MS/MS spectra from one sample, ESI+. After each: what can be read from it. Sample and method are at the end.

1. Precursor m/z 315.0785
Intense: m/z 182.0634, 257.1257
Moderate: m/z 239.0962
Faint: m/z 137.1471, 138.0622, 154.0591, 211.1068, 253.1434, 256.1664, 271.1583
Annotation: Ion formula probably C10H16N2NaO8+. A better scan would help confirm this. Some main peaks are unassigned, so the spectrum may be mixed. RT = 151 s

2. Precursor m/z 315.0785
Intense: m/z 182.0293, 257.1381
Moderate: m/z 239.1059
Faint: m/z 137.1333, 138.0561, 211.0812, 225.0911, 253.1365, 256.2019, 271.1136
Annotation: Ion formula probably C10H16N2NaO8+. A better scan would help confirm this. Some main peaks are unassigned, so the spectrum may be mixed. RT = 154 s

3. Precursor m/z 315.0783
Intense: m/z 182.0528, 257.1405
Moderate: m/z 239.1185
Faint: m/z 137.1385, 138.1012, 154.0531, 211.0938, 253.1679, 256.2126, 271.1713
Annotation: Ion formula probably C10H16N2NaO8+. A better scan would help confirm this. Some main peaks are unassigned, so the spectrum may be mixed. RT = 157 s

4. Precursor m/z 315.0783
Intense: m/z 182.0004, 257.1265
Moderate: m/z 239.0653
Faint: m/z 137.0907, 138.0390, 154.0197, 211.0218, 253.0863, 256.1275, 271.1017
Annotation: Ion formula probably C10H16N2NaO8+. A better scan would help confirm this. Some main peaks are unassigned, so the spectrum may be mixed. RT = 155 s

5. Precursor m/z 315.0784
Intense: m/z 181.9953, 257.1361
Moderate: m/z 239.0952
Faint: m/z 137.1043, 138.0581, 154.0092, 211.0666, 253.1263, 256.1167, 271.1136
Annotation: Ion formula probably C10H16N2NaO8+. A better scan would help confirm this. Some main peaks are unassigned, so the spectrum may be mixed. RT = 156 s

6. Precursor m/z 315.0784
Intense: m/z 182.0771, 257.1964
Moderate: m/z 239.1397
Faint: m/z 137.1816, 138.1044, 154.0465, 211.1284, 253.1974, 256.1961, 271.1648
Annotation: Ion formula probably C10H16N2NaO8+. A better scan would help confirm this. Some main peaks are unassigned, so the spectrum may be mixed. RT = 155 s

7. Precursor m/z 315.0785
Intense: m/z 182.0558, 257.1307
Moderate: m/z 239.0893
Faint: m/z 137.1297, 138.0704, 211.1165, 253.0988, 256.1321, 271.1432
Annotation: Ion formula probably C10H16N2NaO8+. A better scan would help confirm this. Some main peaks are unassigned, so the spectrum may be mixed. RT = 153 s

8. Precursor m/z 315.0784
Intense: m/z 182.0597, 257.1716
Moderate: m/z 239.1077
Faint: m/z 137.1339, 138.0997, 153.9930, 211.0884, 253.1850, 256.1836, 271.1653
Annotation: Ion formula probably C10H16N2NaO8+. A better scan would help confirm this. Some main peaks are unassigned, so the spectrum may be mixed. RT = 152 s

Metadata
Source: Homo sapiens
Mass spectrometer: LTQ Orbitrap Velos (Thermo Scientific)
Material: maternal plasma
Dataset: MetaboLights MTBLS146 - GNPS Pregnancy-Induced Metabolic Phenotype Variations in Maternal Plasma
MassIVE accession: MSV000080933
